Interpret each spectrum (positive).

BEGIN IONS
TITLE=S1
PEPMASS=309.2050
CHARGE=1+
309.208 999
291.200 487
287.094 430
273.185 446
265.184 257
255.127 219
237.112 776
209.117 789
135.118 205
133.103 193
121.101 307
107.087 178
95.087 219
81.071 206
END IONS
Best ion formula, uncertain: C18H29O4+. RT 4.4 min.

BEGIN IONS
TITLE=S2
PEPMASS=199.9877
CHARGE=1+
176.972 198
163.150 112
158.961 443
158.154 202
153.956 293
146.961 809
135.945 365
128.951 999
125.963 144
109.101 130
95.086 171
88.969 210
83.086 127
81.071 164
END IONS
Reads as inorganic or metal-containing ion. RT 4.0 min.

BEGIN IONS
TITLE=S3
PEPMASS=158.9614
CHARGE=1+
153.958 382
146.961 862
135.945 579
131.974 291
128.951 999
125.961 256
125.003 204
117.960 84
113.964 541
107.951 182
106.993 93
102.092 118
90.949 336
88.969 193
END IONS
Reads as inorganic or metal-containing ion. RT 4.3 min.

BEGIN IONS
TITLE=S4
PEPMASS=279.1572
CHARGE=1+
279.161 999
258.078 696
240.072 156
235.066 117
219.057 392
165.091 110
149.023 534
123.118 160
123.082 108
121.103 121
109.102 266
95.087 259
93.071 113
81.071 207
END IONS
By mass alone: 109.102 C8H13+, 81.071 C6H9+. RT 4.2 min.

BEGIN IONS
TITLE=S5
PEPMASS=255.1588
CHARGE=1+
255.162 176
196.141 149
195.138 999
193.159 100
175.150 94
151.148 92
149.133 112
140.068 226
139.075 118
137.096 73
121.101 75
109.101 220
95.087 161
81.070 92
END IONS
Likely formula C14H22O4 ([M+H]+, ion C14H23O4+). RT 4.2 min.
Peak formulas, by exact mass: m/z 255.162 precursor; m/z 195.138 C12H19O2+ (C2H4O2 lost); m/z 193.159 C13H21O+ (CH2O3 lost); m/z 151.148 C11H19+ (C3H4O4 lost); m/z 149.133 C11H17+ (C3H6O4 lost); m/z 139.075 C8H11O2+ (C6H12O2 lost); m/z 137.096 C9H13O+ (C5H10O3 lost); m/z 121.101 C9H13+ (C5H10O4 lost); m/z 109.101 C8H13+ (C6H10O4 lost); m/z 81.070 C6H9+ (C8H14O4 lost)

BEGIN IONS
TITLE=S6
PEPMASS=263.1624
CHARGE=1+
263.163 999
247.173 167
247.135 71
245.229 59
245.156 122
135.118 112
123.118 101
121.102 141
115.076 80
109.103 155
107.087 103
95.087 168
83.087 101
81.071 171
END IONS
By mass alone: 115.076 C6H11O2+. RT 4.3 min.

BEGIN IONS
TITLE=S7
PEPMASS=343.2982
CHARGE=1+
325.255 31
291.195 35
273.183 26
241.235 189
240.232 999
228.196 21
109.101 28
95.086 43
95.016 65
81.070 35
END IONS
Best ion formula, uncertain: C19H39N2O3+. RT 4.2 min.
Peak formulas, by exact mass: m/z 240.232 C15H30NO+ (C4H9NO2 lost); m/z 95.086 C7H11+

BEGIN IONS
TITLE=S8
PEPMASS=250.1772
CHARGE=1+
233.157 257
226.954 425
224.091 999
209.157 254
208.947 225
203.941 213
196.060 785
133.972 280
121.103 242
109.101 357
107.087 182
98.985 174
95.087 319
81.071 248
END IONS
Reads as inorganic or metal-containing ion. A better scan would help confirm this. RT 4.4 min.

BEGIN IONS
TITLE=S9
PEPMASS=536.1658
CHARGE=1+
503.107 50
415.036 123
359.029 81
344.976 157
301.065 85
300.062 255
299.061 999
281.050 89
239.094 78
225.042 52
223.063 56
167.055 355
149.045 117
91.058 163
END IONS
Reads as siloxane background ion. RT 4.1 min.

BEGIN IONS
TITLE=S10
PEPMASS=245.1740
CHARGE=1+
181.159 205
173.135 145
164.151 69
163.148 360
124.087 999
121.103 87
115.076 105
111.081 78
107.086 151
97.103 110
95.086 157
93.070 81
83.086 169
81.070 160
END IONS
The ion is C13H25O4+. RT 4.3 min.
Peak formulas, by exact mass: m/z 181.159 C12H21O+ (CH2O2 + H2O lost); m/z 163.148 C12H19+ (CH6O4 lost); m/z 115.076 C6H11O2+ (C7H14O2 lost); m/z 111.081 C7H11O+ (C6H14O3 lost); m/z 107.086 C8H11+ (C5H14O4 lost); m/z 95.086 C7H11+ (C6H14O4 lost); m/z 93.070 C7H9+ (C6H16O4 lost); m/z 83.086 C6H11+ (C7H14O4 lost); m/z 81.070 C6H9+ (C7H16O4 lost)

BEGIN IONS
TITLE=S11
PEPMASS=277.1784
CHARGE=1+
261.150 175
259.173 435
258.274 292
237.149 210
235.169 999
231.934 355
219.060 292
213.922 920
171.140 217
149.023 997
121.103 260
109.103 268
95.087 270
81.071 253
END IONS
The ion is C17H25O3+. A better scan would help confirm this. RT 4.3 min.

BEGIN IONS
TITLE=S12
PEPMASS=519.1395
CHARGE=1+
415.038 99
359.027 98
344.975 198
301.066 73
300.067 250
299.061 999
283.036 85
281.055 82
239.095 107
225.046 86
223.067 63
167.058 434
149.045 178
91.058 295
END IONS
Reads as siloxane background ion. RT 4.4 min.

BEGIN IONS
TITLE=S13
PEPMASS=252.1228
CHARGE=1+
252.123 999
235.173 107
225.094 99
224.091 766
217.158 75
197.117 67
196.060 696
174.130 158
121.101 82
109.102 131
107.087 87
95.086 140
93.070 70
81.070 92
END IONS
Likely formula C13H17NO4 ([M+H]+, ion C13H18NO4+). RT 4.3 min.
Candidates for C13H17NO4 [M+H]+, with the chance of each: 48% CCOC(=O)c1cc(C(=O)OCC)c(C)nc1C; 7% diethyl 2-ethylpyridine-3,5-dicarboxylate, CCOC(=O)c1cnc(CC)c(C(=O)OCC)c1; 45% not listed
Peak formulas, by exact mass: m/z 252.123 precursor; m/z 224.091 C11H14NO4+ (C2H4 lost); m/z 197.117 C11H17O3+ (C2HNO lost); m/z 196.060 C9H10NO4+ (C4H8 lost); m/z 121.101 C9H13+ (C4H5NO4 lost); m/z 109.102 C8H13+ (C5H5NO4 lost); m/z 95.086 C7H11+ (C6H7NO4 lost); m/z 93.070 C7H9+ (C6H9NO4 lost); m/z 81.070 C6H9+ (C7H9NO4 lost)

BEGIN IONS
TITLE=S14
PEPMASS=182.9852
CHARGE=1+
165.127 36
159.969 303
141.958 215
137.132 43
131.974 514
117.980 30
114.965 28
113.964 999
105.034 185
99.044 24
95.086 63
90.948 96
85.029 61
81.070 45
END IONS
Reads as inorganic or metal-containing ion. RT 4.3 min.

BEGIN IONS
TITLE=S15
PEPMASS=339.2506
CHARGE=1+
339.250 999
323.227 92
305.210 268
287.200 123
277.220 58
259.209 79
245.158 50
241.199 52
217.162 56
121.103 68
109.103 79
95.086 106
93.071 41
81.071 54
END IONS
The ion is C18H36NaO4+. Another ion of the same compound would help confirm this. RT 4.5 min.

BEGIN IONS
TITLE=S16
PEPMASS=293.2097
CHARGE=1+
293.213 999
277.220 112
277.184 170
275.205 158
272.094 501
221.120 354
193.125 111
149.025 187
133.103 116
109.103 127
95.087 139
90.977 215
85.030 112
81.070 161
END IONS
The ion is C18H29O3+. A better scan would help confirm this. Much of the strong signal is not assigned to this ion. RT 4.5 min.

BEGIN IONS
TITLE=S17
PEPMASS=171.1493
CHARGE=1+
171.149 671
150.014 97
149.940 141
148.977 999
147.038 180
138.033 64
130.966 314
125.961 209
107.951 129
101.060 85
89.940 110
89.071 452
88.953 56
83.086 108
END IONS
The ion is C9H19N2O+. A better scan would help confirm this. Much of the strong signal is not assigned to this ion. RT 4.5 min.

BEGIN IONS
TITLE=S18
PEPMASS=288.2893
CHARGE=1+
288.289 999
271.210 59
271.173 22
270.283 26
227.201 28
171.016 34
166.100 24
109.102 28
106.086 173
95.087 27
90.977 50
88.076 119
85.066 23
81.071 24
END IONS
The ion is C17H38NO2+. RT 4.6 min.

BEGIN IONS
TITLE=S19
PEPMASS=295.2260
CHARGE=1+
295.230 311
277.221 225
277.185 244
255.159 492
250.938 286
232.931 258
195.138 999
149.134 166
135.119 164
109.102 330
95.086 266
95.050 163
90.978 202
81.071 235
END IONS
The ion is C18H31O3+. RT 4.1 min.

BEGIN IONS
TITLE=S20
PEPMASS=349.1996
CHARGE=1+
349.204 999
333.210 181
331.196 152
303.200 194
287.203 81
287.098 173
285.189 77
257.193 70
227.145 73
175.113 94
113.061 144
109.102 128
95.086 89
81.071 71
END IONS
By mass alone: 95.086 C7H11+. RT 4.2 min.

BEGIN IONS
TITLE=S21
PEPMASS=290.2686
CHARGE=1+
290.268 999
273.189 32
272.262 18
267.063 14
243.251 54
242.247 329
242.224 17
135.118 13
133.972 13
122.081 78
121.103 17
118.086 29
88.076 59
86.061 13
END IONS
Likely formula C16H35NO3 ([M+H]+, ion C16H36NO3+). Class: Organonitrogen compounds. RT 4.4 min.
Candidates for C16H35NO3 [M+H]+, with the chance of each: 46% N,N-bis(2-hydroxyethyl)dodecan-1-amine oxide, CCCCCCCCCCCC[N+]([O-])(CCO)CCO; 54% not listed
Peak formulas, by exact mass: m/z 290.268 precursor; m/z 242.247 C15H32NO+ (CH4O2 lost); m/z 122.081 C4H12NO3+ (C12H24 lost); m/z 118.086 C5H12NO2+ (C11H24O lost); m/z 88.076 C4H10NO+

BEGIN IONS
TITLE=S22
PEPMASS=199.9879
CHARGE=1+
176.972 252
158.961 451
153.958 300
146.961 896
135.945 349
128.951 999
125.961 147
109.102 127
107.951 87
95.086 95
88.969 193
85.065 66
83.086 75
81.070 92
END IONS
Reads as inorganic or metal-containing ion. RT 4.5 min.

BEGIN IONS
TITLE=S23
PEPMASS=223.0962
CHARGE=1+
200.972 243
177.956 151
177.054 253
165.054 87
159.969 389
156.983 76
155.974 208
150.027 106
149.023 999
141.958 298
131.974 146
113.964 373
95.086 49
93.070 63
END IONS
C12H14O4, seen as [M+H]+; assigned to Diethyl phthalate, CCOC(=O)c1ccccc1C(=O)OCC. Much of the strong signal is not assigned to this ion. RT 4.3 min.

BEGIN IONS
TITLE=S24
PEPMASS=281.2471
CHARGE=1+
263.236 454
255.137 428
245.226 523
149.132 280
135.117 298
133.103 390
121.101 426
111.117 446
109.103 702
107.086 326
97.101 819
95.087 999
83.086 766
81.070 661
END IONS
The ion is C18H33O2+. Class: Fatty Acyls. RT 4.5 min.
Peak formulas, by exact mass: m/z 263.236 C18H31O+ (H2O lost); m/z 245.226 C18H29+ (2 H2O lost); m/z 149.132 C11H17+ (C7H16O2 lost); m/z 135.117 C10H15+ (C8H18O2 lost); m/z 121.101 C9H13+ (C9H20O2 lost); m/z 111.117 C8H15+ (C10H18O2 lost); m/z 107.086 C8H11+ (C10H22O2 lost); m/z 97.101 C7H13+ (C11H20O2 lost); m/z 83.086 C6H11+ (C12H22O2 lost); m/z 81.070 C6H9+

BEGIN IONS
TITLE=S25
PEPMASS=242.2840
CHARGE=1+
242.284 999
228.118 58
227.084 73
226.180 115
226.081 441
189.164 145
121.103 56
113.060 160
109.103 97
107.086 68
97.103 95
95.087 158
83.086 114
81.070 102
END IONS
The ion is C16H36N+. A better scan would help confirm this. RT 4.3 min.

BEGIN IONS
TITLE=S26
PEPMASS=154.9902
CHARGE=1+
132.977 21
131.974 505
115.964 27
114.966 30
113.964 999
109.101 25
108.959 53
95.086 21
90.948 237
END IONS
Reads as inorganic or metal-containing ion. RT 4.0 min.

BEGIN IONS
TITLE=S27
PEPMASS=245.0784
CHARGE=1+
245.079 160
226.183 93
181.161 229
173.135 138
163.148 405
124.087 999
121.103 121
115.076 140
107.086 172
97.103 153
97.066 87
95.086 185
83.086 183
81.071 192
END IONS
Best ion formula, uncertain: C12H14NaO4+. Another ion of the same compound would help confirm this. RT 4.1 min.

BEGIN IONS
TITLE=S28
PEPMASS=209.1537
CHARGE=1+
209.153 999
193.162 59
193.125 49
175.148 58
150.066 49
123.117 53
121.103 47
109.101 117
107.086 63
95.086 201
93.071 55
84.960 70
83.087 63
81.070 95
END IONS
The ion is C13H21O2+. RT 4.1 min.

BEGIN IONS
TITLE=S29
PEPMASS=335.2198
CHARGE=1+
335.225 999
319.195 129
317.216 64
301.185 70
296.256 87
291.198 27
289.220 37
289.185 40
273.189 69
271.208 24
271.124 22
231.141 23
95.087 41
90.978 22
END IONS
Unknown. RT 4.3 min.

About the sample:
Instrument: Q Exactive
Run type: blank
Study: MS Human Habitat Group 4
Accession: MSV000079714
